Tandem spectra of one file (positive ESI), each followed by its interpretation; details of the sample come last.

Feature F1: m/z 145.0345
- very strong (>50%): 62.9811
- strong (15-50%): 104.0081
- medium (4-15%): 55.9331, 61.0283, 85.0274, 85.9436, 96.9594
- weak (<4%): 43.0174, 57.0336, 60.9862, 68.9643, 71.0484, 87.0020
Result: Reads as inorganic or metal-containing ion. This scan alone may not settle the call. Elutes at 123 s.

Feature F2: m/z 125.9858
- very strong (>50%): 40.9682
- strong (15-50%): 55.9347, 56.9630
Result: Reads as inorganic or metal-containing ion. Elutes at 130 s.

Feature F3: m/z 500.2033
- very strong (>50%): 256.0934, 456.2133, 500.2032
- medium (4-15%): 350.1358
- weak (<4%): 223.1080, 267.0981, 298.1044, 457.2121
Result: C28H31NNaO6+; most likely C28H31NO6 as [M+Na]+. No structure assigned. This ion alone may not settle the call. Elutes at 154 s.
Peaks:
- 456.2133: C27H31NNaO4+
- 500.2032: C28H31NNaO6+ precursor

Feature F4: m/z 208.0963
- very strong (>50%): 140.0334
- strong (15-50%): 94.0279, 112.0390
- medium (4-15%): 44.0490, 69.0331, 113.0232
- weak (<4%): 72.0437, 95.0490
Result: The ion is C11H14NO3+. This scan alone may not settle the call. Elutes at 152 s.
Peaks:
- 44.0490: C2H6N+
- 69.0331: C4H5O+
- 94.0279: C5H4NO+
- 112.0390: C5H6NO2+
- 113.0232: C5H5O3+
- 140.0334: C6H6NO3+

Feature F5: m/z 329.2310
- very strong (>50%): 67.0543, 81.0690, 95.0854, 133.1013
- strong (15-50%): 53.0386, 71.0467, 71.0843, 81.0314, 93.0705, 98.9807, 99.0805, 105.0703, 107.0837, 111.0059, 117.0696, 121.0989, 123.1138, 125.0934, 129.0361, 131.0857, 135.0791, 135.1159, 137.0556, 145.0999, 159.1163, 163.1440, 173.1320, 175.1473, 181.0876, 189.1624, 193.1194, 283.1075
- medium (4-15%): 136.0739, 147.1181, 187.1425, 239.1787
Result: The ion is C18H33O5+. This scan alone may not settle the call. Elutes at 150 s.
Peaks:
- 53.0386: C4H5+
- 67.0543: C5H7+
- 71.0843: C5H11+
- 81.0314: C5H5O+
- 81.0690: C6H9+
- 93.0705: C7H9+
- 95.0854: C7H11+
- 99.0805: C6H11O+
- 105.0703: C8H9+
- 107.0837: C8H11+
- 111.0059: C5H3O3+
- 117.0696: C9H9+
- 131.0857: C10H11+
- 133.1013: C10H13+
- 135.0791: C9H11O+
- 135.1159: C10H15+
- 145.0999: C11H13+
- 147.1181: C11H15+
- 159.1163: C12H15+
- 173.1320: C13H17+
- 175.1473: C13H19+
- 239.1787: C18H23+

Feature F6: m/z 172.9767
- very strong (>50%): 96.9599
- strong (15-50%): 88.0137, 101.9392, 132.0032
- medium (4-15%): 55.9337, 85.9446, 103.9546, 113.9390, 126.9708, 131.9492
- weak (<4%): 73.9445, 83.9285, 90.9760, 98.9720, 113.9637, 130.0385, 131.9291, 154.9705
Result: Reads as inorganic or metal-containing ion. Elutes at 137 s.

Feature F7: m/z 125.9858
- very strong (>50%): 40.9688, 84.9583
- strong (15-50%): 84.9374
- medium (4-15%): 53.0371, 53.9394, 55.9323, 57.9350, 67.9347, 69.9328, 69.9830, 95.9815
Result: Reads as inorganic or metal-containing ion. Elutes at 102 s.

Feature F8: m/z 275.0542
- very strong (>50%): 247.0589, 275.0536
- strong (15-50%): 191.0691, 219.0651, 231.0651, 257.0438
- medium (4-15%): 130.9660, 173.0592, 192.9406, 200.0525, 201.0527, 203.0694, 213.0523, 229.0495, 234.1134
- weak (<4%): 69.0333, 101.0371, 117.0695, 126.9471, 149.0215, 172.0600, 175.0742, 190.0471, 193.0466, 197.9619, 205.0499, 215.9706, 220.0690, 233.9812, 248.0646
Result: Tentative composition C14H11O6+. Elutes at 96 s.
Peaks:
- 69.0333: C4H5O+
- 173.0592: C11H9O2+
- 175.0742: C11H11O2+
- 191.0691: C11H11O3+
- 201.0527: C12H9O3+
- 203.0694: C12H11O3+
- 205.0499: C11H9O4+
- 213.0523: C13H9O3+
- 219.0651: C12H11O4+
- 229.0495: C13H9O4+
- 231.0651: C13H11O4+
- 247.0589: C13H11O5+
- 257.0438: C14H9O5+
- 275.0536: C14H11O6+ precursor
Structure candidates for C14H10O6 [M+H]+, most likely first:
- 3,4,8,9-tetrahydroxy-1-methylbenzo[c]chromen-6-one, Cc1cc(O)c(O)c2oc(=O)c3cc(O)c(O)cc3c12, p=0.06
- 3,4,9,10-tetrahydroxy-8-methylbenzo[c]chromen-6-one, Cc1cc2c(=O)oc3c(O)c(O)ccc3c2c(O)c1O, p=0.04
- 1,2,3-trihydroxy-6-methoxyxanthen-9-one, COc1ccc2c(=O)c3c(O)c(O)c(O)cc3oc2c1, p=0.04
- not listed, p=0.86

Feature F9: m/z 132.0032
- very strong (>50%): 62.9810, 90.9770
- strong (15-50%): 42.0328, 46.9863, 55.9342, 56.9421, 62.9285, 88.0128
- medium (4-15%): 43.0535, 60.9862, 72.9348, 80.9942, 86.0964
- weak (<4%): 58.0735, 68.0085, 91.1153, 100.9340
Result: Reads as inorganic or metal-containing ion. Elutes at 107 s.

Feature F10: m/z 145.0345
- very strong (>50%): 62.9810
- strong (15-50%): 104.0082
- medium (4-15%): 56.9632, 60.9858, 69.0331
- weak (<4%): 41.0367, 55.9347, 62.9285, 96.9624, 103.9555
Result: Reads as inorganic or metal-containing ion. This scan alone may not settle the call. Elutes at 147 s.

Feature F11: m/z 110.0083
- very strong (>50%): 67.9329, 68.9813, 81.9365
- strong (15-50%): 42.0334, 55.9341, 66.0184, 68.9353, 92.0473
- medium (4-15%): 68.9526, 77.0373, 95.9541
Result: Reads as inorganic or metal-containing ion. Elutes at 108 s.

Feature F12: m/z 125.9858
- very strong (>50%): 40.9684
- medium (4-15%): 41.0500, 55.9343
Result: Reads as inorganic or metal-containing ion. This scan alone may not settle the call. Elutes at 100 s.

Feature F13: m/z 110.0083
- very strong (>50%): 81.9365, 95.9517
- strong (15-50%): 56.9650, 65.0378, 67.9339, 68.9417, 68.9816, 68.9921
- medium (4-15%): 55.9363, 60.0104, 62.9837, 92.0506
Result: Reads as inorganic or metal-containing ion. Elutes at 141 s.

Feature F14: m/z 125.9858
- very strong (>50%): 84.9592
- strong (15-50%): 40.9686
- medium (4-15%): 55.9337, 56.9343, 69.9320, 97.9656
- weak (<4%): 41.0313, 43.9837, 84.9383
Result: Reads as inorganic or metal-containing ion. Elutes at 130 s.

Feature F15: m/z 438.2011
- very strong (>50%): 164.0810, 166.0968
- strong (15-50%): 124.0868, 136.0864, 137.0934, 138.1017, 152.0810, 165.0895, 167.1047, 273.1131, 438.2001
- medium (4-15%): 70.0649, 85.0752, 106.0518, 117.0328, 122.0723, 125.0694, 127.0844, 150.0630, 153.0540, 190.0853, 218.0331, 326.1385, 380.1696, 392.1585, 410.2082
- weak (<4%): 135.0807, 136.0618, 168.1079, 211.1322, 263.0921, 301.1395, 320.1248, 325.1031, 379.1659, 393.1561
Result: Formula candidates: C24H28N3O5+ (100% of fragment height). Precursor loses CO to 410.2082. Elutes at 106 s.

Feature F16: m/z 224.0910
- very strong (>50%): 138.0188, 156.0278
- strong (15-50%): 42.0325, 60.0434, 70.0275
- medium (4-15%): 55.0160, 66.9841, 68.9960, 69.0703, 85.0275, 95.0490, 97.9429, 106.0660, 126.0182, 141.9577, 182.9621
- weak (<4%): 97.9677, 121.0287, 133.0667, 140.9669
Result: Tentative composition C11H14NO4+. Elutes at 137 s.
Peaks:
- 42.0325: C2H4N+
- 55.0160: C3H3O+
- 60.0434: C2H6NO+
- 68.9960: C3HO2+
- 69.0703: C5H9+
- 70.0275: C3H4NO+
- 85.0275: C4H5O2+
- 95.0490: C6H7O+
- 106.0660: C7H8N+
- 126.0182: C5H4NO3+
- 138.0188: C6H4NO3+
- 156.0278: C6H6NO4+

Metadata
Source: Penicillium atrosanguineum
MS platform: 6545 Q-TOF LC/MS
Study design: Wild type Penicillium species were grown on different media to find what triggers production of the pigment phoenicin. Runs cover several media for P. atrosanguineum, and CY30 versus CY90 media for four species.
Sample metadata: genotype: wild type; medium: MEA; extract: methanol 1:1; time: 11 days; strain: 34669
Dataset: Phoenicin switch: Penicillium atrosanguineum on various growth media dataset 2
Keywords: Penicillium, phoenicin
MassIVE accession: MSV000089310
